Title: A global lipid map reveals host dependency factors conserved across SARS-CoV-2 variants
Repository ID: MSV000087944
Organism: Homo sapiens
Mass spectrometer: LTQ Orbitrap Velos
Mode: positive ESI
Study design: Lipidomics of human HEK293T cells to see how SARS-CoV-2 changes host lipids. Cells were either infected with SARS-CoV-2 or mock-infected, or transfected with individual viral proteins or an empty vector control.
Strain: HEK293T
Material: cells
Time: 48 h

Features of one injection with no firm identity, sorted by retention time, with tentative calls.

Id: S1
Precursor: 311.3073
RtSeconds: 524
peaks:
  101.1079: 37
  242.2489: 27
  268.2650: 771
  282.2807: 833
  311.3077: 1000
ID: Ion C19H39N2O+, likely [M+H]+ of C19H38N2O; structure open. Estimated probability 0.85.
Annotated peaks: 311.3077 C19H39N2O+ (precursor); 282.2807 C18H36NO+; 268.2650 C17H34NO+; 101.1079 C5H13N2+

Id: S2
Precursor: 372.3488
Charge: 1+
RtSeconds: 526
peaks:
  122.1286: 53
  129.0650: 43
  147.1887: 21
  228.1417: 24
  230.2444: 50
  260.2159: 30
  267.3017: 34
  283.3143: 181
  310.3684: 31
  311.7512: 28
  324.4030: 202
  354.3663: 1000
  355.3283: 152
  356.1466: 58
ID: The ion is C22H46NO3+. This scan alone may not settle the call. Much of the strong signal is not assigned to this ion.

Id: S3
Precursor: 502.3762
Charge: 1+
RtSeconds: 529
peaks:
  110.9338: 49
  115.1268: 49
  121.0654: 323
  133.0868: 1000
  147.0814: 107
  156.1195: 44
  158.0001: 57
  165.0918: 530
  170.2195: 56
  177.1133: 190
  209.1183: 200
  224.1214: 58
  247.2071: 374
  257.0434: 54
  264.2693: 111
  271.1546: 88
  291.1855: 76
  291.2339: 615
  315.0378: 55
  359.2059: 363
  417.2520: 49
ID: Tentatively CCCCCCCCCc1ccc(OCCOCCOCCOCCOCCOCCO)cc1 or a related isomer (C27H48O7, [M+NH4]+). Likely class: Benzene and substituted derivatives. Estimated probability 0.51.
Annotated peaks: 271.1546 C14H23O5+; 264.2693 C18H34N+; 247.2071 C17H27O+; 209.1183 C12H17O3+; 165.0918 C10H13O2+; 147.0814 C10H11O+; 121.0654 C8H9O+
Possible structures for C27H48O7 [M+NH4]+ (probability): 37% CCCCCCCCCc1ccc(OCCOCCOCCOCCOCCOCCO)cc1; 29% CCCCCCC(C)(C)c1ccc(OCCOCCOCCOCCOCCOCCO)cc1; 4% CCC(C)CCC(CC)c1ccc(OCCOCCOCCOCCOCCOCCO)cc1; 30% none of these

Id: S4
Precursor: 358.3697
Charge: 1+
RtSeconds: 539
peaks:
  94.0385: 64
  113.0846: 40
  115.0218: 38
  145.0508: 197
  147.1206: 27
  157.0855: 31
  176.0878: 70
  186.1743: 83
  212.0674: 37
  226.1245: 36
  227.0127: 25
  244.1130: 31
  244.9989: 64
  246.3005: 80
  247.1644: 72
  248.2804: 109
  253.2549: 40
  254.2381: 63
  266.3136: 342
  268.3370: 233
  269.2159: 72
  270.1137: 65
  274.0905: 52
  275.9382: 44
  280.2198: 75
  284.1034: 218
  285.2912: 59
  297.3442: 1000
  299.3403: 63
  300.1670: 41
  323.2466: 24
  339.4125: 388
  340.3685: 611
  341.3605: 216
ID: Ion formula probably C22H48NO2+. Much of the strong signal is not assigned to this ion.

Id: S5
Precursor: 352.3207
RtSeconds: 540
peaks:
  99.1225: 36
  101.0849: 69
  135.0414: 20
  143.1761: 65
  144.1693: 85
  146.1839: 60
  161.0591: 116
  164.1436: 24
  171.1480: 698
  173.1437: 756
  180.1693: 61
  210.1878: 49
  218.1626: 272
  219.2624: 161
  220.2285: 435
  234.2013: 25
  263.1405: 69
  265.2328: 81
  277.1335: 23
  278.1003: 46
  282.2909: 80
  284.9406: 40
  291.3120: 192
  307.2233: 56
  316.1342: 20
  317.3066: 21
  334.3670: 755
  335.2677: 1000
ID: Ion formula probably C20H43NNaO2+. This ion alone may not settle the call. Much of the strong signal is not assigned to this ion.

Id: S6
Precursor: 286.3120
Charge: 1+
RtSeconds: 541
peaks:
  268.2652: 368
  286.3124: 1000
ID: Ion formula probably C18H40NO+. This scan alone may not settle the call.

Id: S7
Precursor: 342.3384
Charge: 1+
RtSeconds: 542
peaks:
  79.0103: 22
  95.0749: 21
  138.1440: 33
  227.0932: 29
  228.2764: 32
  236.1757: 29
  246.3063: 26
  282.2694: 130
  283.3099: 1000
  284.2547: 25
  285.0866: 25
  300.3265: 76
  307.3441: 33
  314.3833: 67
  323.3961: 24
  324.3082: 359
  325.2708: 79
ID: Ion formula probably C21H44NO2+. Much of the strong signal is not assigned to this ion.

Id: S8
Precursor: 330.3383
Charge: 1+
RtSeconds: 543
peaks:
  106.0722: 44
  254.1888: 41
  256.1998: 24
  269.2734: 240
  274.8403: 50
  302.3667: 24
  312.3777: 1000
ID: Ion formula probably C20H44NO2+. Much of the strong signal is not assigned to this ion.

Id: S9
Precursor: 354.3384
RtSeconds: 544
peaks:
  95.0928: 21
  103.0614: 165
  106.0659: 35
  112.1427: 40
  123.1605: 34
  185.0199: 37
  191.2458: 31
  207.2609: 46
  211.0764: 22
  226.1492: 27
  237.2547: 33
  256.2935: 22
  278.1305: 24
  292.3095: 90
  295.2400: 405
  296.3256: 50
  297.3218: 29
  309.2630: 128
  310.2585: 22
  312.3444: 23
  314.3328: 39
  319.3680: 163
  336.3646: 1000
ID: Ion formula probably C22H44NO2+. This scan alone may not settle the call. Much of the strong signal is not assigned to this ion.

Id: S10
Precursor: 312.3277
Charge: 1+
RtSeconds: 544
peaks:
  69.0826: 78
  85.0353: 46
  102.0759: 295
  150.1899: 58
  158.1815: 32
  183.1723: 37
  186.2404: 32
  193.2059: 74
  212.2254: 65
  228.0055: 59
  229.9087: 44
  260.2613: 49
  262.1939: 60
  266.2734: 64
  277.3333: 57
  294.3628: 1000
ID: Ion formula probably C20H42NO+. This scan alone may not settle the call. Much of the strong signal is not assigned to this ion.

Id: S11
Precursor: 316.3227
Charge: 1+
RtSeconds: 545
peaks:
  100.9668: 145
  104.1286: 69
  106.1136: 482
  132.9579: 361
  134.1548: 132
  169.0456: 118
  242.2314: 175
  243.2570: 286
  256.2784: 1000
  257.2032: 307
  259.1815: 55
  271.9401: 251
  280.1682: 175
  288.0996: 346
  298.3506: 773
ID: The ion is C19H42NO2+. Much of the strong signal is not assigned to this ion.

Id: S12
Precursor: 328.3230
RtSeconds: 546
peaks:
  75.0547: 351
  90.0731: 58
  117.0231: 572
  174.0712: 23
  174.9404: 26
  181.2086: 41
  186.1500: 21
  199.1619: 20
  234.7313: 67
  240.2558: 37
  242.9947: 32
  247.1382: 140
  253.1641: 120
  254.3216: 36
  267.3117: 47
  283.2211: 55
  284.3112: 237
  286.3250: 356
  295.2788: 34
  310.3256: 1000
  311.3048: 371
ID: Ion formula probably C20H42NO2+. Much of the strong signal is not assigned to this ion.

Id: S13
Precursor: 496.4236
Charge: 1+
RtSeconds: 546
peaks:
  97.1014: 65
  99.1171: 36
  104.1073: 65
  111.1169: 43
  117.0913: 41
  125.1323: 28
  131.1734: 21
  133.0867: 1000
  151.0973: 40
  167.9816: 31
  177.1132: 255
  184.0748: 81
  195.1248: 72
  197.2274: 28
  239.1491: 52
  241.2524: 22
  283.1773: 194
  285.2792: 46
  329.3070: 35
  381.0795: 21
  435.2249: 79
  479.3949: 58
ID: Tentatively 3,6,9,12,15,18-Hexaoxadotriacontan-1-ol, CCCCCCCCCCCCCCOCCOCCOCCOCCOCCOCCO or a related isomer (C26H54O7, [M+NH4]+). Likely class: Organooxygen compounds. Estimated probability 0.50.
Annotated peaks: 479.3949 C26H55O7+; 283.1773 C12H27O7+; 117.0913 C6H13O2+; 111.1169 C8H15+; 97.1014 C7H13+
Possible structures for C26H54O7 [M+NH4]+ (probability): 41% 3,6,9,12,15,18-Hexaoxadotriacontan-1-ol, CCCCCCCCCCCCCCOCCOCCOCCOCCOCCOCCO; 7% CCCCCCCCCCCCC(C)OCCOCCOCCOCCOCCOCCO (in silico); 52% none of these

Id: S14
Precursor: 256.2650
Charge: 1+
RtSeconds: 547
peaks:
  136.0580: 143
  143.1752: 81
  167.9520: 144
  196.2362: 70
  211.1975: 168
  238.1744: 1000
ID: Ion formula probably C16H34NO+. This scan alone may not settle the call. Much of the strong signal is not assigned to this ion.

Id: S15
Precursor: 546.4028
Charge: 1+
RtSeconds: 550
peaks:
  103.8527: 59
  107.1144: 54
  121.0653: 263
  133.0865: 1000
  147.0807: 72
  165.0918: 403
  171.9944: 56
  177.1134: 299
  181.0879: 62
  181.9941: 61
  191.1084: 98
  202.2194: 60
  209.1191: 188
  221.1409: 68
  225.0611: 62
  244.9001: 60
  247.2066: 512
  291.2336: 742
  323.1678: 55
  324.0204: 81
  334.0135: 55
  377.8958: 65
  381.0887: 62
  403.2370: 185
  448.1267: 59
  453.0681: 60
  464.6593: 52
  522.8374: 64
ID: Tentatively CCCCCCCCCc1ccc(OCCOCCOCCOCCOCCOCCOCCO)cc1 or a related isomer (C29H52O8, [M+NH4]+). Estimated probability 0.51.
Annotated peaks: 291.2336 C19H31O2+; 247.2066 C17H27O+; 225.0611 C7H13O8+; 209.1191 C12H17O3+; 191.1084 C12H15O2+; 181.9941 C3H4NO8+; 165.0918 C10H13O2+; 147.0807 C10H11O+; 121.0653 C8H9O+
Possible structures for C29H52O8 [M+NH4]+ (probability): 21% CCCCCCCCCc1ccc(OCCOCCOCCOCCOCCOCCOCCO)cc1; 17% CCCCCCC(C)(C)c1ccc(OCCOCCOCCOCCOCCOCCOCCO)cc1; 62% none of these
